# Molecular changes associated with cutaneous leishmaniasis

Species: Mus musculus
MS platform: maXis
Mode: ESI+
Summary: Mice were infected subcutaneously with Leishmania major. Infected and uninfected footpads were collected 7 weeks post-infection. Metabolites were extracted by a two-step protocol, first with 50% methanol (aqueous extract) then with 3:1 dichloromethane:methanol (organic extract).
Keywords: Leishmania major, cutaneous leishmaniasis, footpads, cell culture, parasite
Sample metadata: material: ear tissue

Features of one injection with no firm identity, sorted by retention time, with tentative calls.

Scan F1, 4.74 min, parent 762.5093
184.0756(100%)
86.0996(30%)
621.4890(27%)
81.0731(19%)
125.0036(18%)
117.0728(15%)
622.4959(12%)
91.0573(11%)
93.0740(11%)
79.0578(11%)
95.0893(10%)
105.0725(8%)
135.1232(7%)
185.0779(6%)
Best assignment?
Composition C43H73NO8P+; not identified further. Likely class: Glycerophospholipids. This scan alone may not settle the call.
Fragment ions: 184.0756 = C12H10NO+ | 621.4890 = C41H65O4+ | 622.4959 = C37H69NO4P+

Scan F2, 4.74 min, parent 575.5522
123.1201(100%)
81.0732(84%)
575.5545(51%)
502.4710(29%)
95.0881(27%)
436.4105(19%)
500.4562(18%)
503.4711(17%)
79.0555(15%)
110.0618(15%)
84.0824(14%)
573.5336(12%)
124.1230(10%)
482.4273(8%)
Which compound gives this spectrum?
Fragments with one fitting formula: 110.0618 C6H8NO+, 84.0824 C5H10N+, 79.0555 C6H7+.

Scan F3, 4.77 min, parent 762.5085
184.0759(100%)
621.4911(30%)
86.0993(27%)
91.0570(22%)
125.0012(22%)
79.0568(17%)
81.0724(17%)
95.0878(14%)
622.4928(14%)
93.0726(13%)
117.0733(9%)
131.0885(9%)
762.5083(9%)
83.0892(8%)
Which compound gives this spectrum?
Composition C43H73NO8P+; not identified further. Likely class: Glycerophospholipids. This scan alone may not settle the call.
Fragment ions: 125.0012 = C2H6O4P+ | 184.0759 = C12H10NO+ | 621.4911 = C41H65O4+ | 762.5083 = C43H73NO8P+ precursor

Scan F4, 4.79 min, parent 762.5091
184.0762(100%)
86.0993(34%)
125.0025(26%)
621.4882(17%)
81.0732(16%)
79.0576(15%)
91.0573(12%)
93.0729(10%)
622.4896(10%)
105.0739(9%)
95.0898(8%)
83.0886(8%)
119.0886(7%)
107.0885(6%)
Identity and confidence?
Composition C43H73NO8P+; not identified further. Likely class: Glycerophospholipids. This scan alone may not settle the call.
Fragment ions: 184.0762 = C12H10NO+ | 621.4882 = C41H65O4+

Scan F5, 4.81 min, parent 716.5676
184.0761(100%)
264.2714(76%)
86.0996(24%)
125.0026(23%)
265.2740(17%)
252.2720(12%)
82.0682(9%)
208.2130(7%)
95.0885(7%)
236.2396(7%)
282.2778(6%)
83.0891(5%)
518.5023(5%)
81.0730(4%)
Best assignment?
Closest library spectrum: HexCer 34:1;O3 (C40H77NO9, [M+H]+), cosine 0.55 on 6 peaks; too weak to name it. Candidate ion formulas, none certain: C40H78NO9+ 0.27.

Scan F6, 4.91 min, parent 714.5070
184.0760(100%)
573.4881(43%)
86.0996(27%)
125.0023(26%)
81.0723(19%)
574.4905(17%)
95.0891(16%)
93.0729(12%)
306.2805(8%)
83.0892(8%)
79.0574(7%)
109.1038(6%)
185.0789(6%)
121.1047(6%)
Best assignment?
Tentative composition C39H73NO8P+.
Fragment ions: 184.0760 = C12H10NO+ | 306.2805 = C20H36NO+ | 573.4881 = C37H65O4+

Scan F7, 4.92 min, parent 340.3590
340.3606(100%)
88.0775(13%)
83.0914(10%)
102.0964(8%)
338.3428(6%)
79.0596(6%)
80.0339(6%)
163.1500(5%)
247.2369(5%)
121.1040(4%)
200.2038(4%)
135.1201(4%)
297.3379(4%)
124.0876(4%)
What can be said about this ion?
Tentative composition C22H46NO+. This scan alone may not settle the call.

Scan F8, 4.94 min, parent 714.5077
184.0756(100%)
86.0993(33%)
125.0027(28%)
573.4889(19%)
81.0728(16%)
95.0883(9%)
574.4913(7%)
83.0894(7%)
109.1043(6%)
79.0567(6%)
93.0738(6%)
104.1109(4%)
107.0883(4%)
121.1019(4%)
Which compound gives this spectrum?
Tentative composition C39H73NO8P+.
Fragment ions: 184.0756 = C12H10NO+ | 573.4889 = C37H65O4+

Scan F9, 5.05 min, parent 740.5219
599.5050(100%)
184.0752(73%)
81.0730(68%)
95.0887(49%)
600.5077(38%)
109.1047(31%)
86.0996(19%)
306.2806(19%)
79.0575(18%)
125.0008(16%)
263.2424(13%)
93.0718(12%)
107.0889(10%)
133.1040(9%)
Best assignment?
Composition C41H75NO8P+; not identified further. Likely class: Glycerophospholipids. This scan alone may not settle the call.
Fragment ions: 125.0008 = C2H6O4P+ | 306.2806 = C20H36NO+ | 599.5050 = C39H67O4+

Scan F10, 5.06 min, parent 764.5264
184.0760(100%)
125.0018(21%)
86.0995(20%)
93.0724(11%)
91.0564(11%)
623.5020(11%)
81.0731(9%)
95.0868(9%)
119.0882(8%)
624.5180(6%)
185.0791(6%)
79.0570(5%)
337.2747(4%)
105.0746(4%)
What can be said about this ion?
Composition C43H75NO8P+; not identified further. Likely class: Glycerophospholipids. This scan alone may not settle the call.
Fragment ions: 95.0868 = C7H11+ | 184.0760 = C12H10NO+ | 337.2747 = C21H37O3+

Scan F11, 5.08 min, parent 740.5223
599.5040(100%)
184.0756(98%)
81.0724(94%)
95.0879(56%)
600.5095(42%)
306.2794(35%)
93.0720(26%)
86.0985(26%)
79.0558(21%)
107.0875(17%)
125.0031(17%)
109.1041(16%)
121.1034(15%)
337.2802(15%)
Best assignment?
Composition C41H75NO8P+; not identified further. Likely class: Glycerophospholipids. This scan alone may not settle the call.
Fragment ions: 79.0558 = C6H7+ | 184.0756 = C12H10NO+ | 306.2794 = C20H36NO+ | 599.5040 = C39H67O4+

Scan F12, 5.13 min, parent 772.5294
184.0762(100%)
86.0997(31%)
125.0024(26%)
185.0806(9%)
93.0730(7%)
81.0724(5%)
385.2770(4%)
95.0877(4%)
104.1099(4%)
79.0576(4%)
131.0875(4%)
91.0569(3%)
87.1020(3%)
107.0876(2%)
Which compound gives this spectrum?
Tentative composition C45H75NO7P+. Another ion of the same compound would help confirm this.
Fragment ions: 184.0762 = C12H10NO+

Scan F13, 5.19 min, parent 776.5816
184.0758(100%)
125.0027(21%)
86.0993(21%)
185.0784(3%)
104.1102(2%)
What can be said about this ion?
Likely formula C42H82NO9P ([M+H]+, ion C42H83NO9P+). Likely class: Glycerophospholipids.
Fragment ions: 184.0758 = C12H10NO+

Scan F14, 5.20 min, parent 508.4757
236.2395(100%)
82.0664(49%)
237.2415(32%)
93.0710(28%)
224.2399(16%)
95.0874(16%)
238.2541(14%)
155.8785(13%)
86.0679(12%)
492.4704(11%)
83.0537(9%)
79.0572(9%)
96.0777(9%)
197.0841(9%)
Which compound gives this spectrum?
Likely the lipid Cer 32:2;O2 (C32H61NO3, [M+H]+).
Fragment ions: 82.0664 = C5H8N+ | 93.0710 = C7H9+ | 236.2395 = C16H30N+ | 238.2541 = C16H32N+

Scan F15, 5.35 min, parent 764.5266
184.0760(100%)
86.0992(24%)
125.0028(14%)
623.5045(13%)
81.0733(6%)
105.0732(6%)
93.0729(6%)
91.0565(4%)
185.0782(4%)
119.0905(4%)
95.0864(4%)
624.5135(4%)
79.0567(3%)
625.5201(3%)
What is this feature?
Tentative composition C43H75NO8P+. Likely class: Glycerophospholipids.
Fragment ions: 184.0760 = C12H10NO+ | 623.5045 = C41H67O4+

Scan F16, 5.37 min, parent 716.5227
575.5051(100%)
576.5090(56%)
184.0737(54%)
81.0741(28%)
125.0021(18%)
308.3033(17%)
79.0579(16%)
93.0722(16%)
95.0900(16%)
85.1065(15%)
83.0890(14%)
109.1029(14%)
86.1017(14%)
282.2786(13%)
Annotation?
Composition C39H75NO8P+; not identified further. Likely class: Glycerophospholipids. This scan alone may not settle the call.
Fragment ions: 184.0737 = C5H15NO4P+ | 282.2786 = C18H36NO+ | 575.5051 = C37H67O4+ | 576.5090 = C33H71NO4P+

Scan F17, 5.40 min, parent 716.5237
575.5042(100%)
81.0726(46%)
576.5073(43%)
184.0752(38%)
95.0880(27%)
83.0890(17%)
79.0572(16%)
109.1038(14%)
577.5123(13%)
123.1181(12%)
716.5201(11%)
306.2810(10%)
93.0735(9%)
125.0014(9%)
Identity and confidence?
Tentative composition C39H75NO8P+. Likely class: Glycerophospholipids. This scan alone may not settle the call.
Fragment ions: 123.1181 = C9H15+ | 125.0014 = C2H6O4P+ | 306.2810 = C20H36NO+ | 575.5042 = C37H67O4+ | 716.5201 = C39H75NO8P+ precursor

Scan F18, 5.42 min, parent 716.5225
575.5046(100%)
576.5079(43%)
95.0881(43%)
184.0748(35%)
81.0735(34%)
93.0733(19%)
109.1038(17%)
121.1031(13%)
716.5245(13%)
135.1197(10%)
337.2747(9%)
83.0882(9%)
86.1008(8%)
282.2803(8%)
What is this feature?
Tentative composition C39H75NO8P+. Likely class: Glycerophospholipids. This scan alone may not settle the call.
Fragment ions: 282.2803 = C18H36NO+ | 337.2747 = C21H37O3+ | 575.5046 = C37H67O4+ | 716.5245 = C39H75NO8P+ precursor

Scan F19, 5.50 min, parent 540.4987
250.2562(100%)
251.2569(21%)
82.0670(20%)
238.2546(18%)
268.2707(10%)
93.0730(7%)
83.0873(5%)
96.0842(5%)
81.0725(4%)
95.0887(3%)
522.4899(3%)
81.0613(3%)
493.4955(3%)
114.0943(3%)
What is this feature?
Composition C33H66NO4+; not identified further. This scan alone may not settle the call. Some main peaks are unassigned, so the spectrum may be mixed.

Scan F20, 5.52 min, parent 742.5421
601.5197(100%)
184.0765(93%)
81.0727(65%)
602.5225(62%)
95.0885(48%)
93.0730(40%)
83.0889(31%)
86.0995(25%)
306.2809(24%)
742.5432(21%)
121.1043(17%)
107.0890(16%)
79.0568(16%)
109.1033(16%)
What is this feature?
Tentative composition C39H78NNaO8P+. Another ion of the same compound would help confirm this.

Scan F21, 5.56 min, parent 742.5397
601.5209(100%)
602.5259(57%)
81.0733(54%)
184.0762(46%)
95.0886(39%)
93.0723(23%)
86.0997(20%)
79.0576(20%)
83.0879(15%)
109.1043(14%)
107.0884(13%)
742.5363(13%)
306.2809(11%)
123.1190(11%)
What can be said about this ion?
Composition C39H78NNaO8P+; not identified further. Another ion of the same compound would help confirm this. Some main peaks are unassigned, so the spectrum may be mixed.

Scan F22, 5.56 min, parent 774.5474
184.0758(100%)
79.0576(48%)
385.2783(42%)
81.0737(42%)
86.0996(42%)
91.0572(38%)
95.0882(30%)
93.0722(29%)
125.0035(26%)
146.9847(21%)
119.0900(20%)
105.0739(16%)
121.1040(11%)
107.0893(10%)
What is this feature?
Tentative composition C45H77NO7P+. Some main peaks are unassigned, so the spectrum may be mixed.

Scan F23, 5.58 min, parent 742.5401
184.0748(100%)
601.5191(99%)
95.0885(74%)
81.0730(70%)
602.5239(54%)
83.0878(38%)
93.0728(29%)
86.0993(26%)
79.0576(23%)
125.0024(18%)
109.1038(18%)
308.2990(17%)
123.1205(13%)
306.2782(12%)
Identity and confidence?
Composition C41H77NO8P+; not identified further. This scan alone may not settle the call. Some main peaks are unassigned, so the spectrum may be mixed.

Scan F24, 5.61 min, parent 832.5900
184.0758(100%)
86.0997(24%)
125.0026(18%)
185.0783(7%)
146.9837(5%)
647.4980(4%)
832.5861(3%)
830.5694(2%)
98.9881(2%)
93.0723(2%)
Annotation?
Likely formula C48H82NO8P ([M+H]+, ion C48H83NO8P+). Likely class: Glycerophospholipids. This scan alone may not settle the call.
Fragment ions: 146.9837 = C4H4O4P+ | 184.0758 = C12H10NO+ | 647.4980 = C36H72O7P+ | 832.5861 = C48H83NO8P+ precursor

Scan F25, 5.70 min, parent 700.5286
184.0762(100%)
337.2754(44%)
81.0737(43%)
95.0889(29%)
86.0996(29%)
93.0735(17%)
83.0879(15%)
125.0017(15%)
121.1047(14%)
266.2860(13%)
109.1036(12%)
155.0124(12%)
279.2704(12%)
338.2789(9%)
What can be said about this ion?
Tentative composition C39H75NO7P+. Likely class: Glycerophospholipids.
Fragment ions: 184.0762 = C12H10NO+ | 266.2860 = C18H36N+ | 279.2704 = C19H35O+ | 337.2754 = C21H37O3+

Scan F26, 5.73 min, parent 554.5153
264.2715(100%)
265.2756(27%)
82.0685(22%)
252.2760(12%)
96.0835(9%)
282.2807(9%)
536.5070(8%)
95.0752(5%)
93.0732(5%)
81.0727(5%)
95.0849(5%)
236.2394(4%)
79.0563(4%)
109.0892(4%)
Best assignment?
Tentatively the lipid Cer 34:1;O3 (C34H67NO4, [M+H]+).
Fragment ions: 95.0849 = C7H11+ | 236.2394 = C16H30N+ | 264.2715 = C18H34N+ | 282.2807 = C18H36NO+ | 536.5070 = C34H66NO3+

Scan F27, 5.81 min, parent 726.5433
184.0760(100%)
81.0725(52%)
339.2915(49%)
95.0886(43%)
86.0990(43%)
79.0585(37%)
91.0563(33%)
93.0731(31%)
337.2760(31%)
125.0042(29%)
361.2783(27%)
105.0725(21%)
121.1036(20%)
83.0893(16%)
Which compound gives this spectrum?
Composition C41H77NO7P+; not identified further. This scan alone may not settle the call. Some main peaks are unassigned, so the spectrum may be mixed.

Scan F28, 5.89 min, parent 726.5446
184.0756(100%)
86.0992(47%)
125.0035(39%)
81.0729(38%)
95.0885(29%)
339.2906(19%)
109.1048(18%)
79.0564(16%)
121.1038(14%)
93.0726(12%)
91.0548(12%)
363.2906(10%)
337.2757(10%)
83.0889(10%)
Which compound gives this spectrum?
Tentatively the lipid PE O-36:4 (C41H76NO7P, [M+H]+). This scan alone may not settle the call.
Fragment ions: 91.0548 = C7H7+ | 184.0756 = C12H10NO+ | 337.2757 = C21H37O3+ | 339.2906 = C21H39O3+ | 363.2906 = C23H39O3+

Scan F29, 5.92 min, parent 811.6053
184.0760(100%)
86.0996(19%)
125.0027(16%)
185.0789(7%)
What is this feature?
Likely the lipid PC 38:4 (C46H84NO8P, [M+H]+). What was isolated is the M+1 isotope of that ion.
